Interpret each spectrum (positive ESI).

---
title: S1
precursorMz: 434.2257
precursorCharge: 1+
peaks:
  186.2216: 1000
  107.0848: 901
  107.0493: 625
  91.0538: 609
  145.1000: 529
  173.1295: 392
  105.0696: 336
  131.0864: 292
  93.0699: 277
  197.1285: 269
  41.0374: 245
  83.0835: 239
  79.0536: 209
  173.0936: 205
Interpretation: By mass alone: 131.0864 C10H11+, 107.0848 C8H11+, 107.0493 C7H7O+, 105.0696 C8H9+, 93.0699 C7H9+, 91.0538 C7H7+, 79.0536 C6H7+, 41.0374 C3H5+. Commonly read as 91.0538 (benzyl or tropylium), though other structures fit. Candidate ion formulas, none certain: C18H38NNaO7P+ 0.32. Retention time: 458 s.

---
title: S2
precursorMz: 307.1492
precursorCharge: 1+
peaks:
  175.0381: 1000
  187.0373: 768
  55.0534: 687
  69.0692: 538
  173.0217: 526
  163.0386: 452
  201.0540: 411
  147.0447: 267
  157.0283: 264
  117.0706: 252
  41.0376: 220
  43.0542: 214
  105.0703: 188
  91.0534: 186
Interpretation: By mass alone: 117.0706 C9H9+, 105.0703 C8H9+, 91.0534 C7H7+, 69.0692 C5H9+, 55.0534 C4H7+, 43.0542 C3H7+, 41.0376 C3H5+. Commonly read as 91.0534 (benzyl or tropylium), though other structures fit. Retention time: 459 s.

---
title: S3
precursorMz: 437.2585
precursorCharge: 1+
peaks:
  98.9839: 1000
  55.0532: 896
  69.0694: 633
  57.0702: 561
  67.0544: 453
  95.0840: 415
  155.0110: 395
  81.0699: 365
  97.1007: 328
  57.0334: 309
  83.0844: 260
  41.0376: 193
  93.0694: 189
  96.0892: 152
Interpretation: By mass alone: 97.1007 C7H13+, 93.0694 C7H9+, 83.0844 C6H11+, 81.0699 C6H9+, 69.0694 C5H9+, 67.0544 C5H7+, 57.0702 C4H9+, 57.0334 C3H5O+, 55.0532 C4H7+, 41.0376 C3H5+. Retention time: 457 s.

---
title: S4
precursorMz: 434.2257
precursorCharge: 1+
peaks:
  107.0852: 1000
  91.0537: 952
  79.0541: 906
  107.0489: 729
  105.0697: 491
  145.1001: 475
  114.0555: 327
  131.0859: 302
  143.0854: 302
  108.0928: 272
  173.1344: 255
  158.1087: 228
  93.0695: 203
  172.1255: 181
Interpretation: By mass alone: 143.0854 C11H11+, 131.0859 C10H11+, 114.0555 C5H8NO2+, 107.0852 C8H11+, 105.0697 C8H9+, 93.0695 C7H9+, 91.0537 C7H7+, 79.0541 C6H7+. Commonly read as 91.0537 (benzyl or tropylium), though other structures fit. Retention time: 454 s.

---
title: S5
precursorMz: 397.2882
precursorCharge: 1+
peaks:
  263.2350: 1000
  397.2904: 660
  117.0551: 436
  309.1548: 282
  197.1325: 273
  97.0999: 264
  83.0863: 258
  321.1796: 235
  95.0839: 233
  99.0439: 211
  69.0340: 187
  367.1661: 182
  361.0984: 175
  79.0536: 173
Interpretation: By mass alone: 117.0551 C5H9O3+, 83.0863 C6H11+, 79.0536 C6H7+, 69.0340 C4H5O+. Retention time: 464 s.

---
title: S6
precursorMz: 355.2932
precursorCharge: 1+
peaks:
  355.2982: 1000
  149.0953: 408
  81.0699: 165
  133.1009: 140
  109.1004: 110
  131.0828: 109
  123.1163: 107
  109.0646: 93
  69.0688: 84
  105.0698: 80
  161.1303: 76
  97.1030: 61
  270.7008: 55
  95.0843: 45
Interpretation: By mass alone: 133.1009 C10H13+, 123.1163 C9H15+, 109.1004 C8H13+, 105.0698 C8H9+, 81.0699 C6H9+, 69.0688 C5H9+. Candidate ion formulas, none certain: C20H39N2O3+ 0.23. Retention time: 466 s.

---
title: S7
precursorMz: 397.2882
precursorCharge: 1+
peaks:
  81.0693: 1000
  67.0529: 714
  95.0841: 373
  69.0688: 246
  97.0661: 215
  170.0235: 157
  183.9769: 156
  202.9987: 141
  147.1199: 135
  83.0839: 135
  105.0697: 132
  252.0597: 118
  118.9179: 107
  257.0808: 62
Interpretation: By mass alone: 105.0697 C8H9+, 81.0693 C6H9+, 69.0688 C5H9+. Retention time: 464 s.

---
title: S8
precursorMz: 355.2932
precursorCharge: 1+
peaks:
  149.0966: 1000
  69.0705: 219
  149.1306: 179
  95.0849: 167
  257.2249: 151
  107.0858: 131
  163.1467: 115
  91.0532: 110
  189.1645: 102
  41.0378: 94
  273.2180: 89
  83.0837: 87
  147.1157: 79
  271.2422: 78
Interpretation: By mass alone: 149.0966 C10H13O+, 107.0858 C8H11+, 95.0849 C7H11+, 69.0705 C5H9+, 41.0378 C3H5+. Candidate ion formulas, none certain: C20H39N2O3+ 0.26. Retention time: 468 s.

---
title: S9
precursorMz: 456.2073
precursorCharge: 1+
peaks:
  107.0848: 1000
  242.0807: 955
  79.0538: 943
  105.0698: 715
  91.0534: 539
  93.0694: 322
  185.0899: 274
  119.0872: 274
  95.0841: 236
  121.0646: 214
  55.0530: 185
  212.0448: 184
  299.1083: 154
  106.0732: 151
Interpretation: By mass alone: 107.0848 C8H11+, 105.0698 C8H9+, 93.0694 C7H9+, 91.0534 C7H7+, 79.0538 C6H7+. Commonly read as 91.0534 (benzyl or tropylium), though other structures fit. Retention time: 454 s.

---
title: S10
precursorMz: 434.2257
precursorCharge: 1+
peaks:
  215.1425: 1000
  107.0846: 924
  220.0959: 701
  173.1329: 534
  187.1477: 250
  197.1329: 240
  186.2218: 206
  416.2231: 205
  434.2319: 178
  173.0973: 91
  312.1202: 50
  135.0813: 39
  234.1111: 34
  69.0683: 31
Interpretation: By mass alone: 173.1329 C13H17+, 107.0846 C8H11+. Candidate ion formulas, none certain: C18H38NNaO7P+ 0.12. Retention time: 455 s.

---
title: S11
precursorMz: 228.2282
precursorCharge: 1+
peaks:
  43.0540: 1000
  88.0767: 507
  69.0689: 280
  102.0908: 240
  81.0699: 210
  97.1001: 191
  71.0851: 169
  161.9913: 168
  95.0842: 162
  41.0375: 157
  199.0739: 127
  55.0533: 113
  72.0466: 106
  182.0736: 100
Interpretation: No annotation. Retention time: 459 s.

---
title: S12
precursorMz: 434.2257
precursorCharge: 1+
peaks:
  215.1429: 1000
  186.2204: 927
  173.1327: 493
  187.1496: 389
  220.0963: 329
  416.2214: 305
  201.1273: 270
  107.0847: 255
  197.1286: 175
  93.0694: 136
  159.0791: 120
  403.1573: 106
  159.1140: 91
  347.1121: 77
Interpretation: By mass alone: 173.1327 C13H17+, 107.0847 C8H11+, 93.0694 C7H9+. Retention time: 458 s.

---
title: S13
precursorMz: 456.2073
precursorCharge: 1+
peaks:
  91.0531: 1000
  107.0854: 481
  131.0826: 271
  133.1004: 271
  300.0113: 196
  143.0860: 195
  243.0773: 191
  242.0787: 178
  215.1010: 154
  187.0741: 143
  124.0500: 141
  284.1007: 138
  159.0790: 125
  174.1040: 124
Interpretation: By mass alone: 143.0860 C11H11+, 133.1004 C10H13+, 124.0500 C5H6N3O+, 107.0854 C8H11+. Retention time: 458 s.

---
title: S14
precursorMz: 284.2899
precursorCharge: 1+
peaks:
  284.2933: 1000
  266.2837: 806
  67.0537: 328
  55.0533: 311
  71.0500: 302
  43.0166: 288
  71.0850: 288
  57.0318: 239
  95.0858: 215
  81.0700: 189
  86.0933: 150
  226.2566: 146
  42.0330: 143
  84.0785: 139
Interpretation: By mass alone: 81.0700 C6H9+, 71.0850 C5H11+, 71.0500 C4H7O+, 67.0537 C5H7+, 55.0533 C4H7+, 42.0330 C2H4N+. Retention time: 457 s.

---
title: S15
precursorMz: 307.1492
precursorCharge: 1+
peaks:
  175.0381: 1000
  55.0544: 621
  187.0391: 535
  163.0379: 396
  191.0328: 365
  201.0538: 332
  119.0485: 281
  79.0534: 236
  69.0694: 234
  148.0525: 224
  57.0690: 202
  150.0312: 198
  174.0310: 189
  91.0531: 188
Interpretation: By mass alone: 79.0534 C6H7+, 69.0694 C5H9+, 57.0690 C4H9+, 55.0544 C4H7+. Retention time: 456 s.

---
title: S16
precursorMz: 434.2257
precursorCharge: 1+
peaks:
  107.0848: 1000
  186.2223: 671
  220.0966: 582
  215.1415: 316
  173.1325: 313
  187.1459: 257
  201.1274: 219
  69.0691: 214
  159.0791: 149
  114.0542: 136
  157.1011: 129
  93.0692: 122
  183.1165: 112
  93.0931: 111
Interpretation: By mass alone: 173.1325 C13H17+, 157.1011 C12H13+, 114.0542 C5H8NO2+, 107.0848 C8H11+, 93.0692 C7H9+, 69.0691 C5H9+. Candidate ion formulas, none certain: C18H38NNaO7P+ 0.34. Retention time: 458 s.

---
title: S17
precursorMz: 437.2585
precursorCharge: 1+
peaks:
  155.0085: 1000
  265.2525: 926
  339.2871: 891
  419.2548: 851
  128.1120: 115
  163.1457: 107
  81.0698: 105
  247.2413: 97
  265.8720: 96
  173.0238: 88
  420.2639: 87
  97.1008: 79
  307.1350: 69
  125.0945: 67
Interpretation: By mass alone: 97.1008 C7H13+, 81.0698 C6H9+. Retention time: 457 s.

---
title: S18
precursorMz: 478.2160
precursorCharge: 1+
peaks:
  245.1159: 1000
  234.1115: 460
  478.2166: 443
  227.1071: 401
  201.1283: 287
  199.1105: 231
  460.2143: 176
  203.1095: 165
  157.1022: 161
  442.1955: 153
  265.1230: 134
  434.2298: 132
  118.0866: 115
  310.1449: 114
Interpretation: Losses from the precursor: 2 H2O to 442.1955. By mass alone: 118.0866 C5H12NO2+. Retention time: 467 s.

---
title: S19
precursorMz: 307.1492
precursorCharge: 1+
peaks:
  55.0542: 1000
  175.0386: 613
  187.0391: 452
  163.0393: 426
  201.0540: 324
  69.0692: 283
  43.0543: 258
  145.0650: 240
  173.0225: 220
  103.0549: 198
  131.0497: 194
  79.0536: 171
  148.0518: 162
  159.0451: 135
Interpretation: By mass alone: 103.0549 C8H7+, 79.0536 C6H7+, 69.0692 C5H9+, 55.0542 C4H7+, 43.0543 C3H7+. Retention time: 458 s.

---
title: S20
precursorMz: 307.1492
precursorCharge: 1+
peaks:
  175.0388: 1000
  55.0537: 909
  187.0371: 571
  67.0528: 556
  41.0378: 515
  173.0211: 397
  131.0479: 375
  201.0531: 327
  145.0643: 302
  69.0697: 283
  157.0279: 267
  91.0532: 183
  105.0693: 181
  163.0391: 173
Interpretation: By mass alone: 105.0693 C8H9+, 69.0697 C5H9+, 55.0537 C4H7+, 41.0378 C3H5+. Retention time: 467 s.

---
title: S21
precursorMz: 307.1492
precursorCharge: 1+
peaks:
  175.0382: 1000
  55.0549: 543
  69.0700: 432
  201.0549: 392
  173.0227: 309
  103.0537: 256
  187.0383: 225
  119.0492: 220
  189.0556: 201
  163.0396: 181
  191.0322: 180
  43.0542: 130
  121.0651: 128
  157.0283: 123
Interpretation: By mass alone: 121.0651 C8H9O+, 103.0537 C8H7+, 69.0700 C5H9+, 55.0549 C4H7+, 43.0542 C3H7+. Retention time: 460 s.

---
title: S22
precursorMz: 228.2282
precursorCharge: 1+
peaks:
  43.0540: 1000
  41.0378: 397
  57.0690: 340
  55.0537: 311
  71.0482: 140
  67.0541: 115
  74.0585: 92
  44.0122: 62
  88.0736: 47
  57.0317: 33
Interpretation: No confident match or formula. Retention time: 456 s.

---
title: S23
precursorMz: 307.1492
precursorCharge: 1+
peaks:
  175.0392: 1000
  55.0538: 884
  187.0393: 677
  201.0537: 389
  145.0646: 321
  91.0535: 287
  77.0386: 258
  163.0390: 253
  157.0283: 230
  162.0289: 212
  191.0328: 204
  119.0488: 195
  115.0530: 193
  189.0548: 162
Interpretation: By mass alone: 91.0535 C7H7+, 77.0386 C6H5+, 55.0538 C4H7+. Commonly read as 91.0535 (benzyl or tropylium), though other structures fit. Retention time: 464 s.

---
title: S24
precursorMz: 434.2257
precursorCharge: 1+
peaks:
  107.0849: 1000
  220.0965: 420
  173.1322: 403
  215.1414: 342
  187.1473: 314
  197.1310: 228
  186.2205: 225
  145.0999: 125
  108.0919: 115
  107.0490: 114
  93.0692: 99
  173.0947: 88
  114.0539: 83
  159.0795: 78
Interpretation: By mass alone: 173.1322 C13H17+, 107.0849 C8H11+, 93.0692 C7H9+. Retention time: 455 s.

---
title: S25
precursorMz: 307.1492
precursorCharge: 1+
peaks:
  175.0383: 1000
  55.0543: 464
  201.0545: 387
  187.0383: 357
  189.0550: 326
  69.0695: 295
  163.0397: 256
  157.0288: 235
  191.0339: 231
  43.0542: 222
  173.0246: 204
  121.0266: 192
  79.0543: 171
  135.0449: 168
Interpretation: By mass alone: 79.0543 C6H7+, 69.0695 C5H9+, 55.0543 C4H7+, 43.0542 C3H7+. Retention time: 455 s.

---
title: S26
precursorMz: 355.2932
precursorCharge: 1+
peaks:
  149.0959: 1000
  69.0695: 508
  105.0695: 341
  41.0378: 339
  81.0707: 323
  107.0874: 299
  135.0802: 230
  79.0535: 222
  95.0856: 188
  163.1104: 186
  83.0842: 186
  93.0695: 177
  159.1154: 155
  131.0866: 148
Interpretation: By mass alone: 105.0695 C8H9+, 95.0856 C7H11+, 93.0695 C7H9+, 81.0707 C6H9+, 79.0535 C6H7+, 69.0695 C5H9+, 41.0378 C3H5+. Candidate ion formulas, none certain: C20H39N2O3+ 0.24. Retention time: 466 s.

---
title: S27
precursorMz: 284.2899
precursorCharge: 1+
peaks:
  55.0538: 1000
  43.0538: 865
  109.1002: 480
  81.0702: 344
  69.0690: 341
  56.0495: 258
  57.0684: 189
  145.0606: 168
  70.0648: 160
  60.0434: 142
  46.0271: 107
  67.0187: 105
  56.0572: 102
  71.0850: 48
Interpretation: By mass alone: 81.0702 C6H9+, 70.0648 C4H8N+, 69.0690 C5H9+, 67.0187 C4H3O+, 60.0434 C2H6NO+, 56.0495 C3H6N+, 55.0538 C4H7+, 43.0538 C3H7+. Commonly read as 70.0648 (proline immonium), though other structures fit. Retention time: 457 s.

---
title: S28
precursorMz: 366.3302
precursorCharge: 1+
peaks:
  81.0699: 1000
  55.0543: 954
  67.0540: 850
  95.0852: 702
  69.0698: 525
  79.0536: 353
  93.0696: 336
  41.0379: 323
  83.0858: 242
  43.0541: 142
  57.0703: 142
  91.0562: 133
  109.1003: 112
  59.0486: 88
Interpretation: By mass alone: 95.0852 C7H11+, 93.0696 C7H9+, 83.0858 C6H11+, 81.0699 C6H9+, 79.0536 C6H7+, 69.0698 C5H9+, 67.0540 C5H7+, 59.0486 C3H7O+, 57.0703 C4H9+, 55.0543 C4H7+, 43.0541 C3H7+, 41.0379 C3H5+. Retention time: 468 s.

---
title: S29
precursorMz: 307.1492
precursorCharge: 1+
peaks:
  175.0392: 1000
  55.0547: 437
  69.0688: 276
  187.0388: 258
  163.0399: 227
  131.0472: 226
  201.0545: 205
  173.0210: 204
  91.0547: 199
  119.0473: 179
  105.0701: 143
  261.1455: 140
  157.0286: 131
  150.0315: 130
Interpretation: Losses from the precursor: CH2O2 to 261.1455. By mass alone: 105.0701 C8H9+, 91.0547 C7H7+, 69.0688 C5H9+, 55.0547 C4H7+. Commonly read as 91.0547 (benzyl or tropylium), though other structures fit. Retention time: 461 s.

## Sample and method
Species: Penicillium atrosanguineum
Instrument: 6545 Q-TOF LC/MS
Preparation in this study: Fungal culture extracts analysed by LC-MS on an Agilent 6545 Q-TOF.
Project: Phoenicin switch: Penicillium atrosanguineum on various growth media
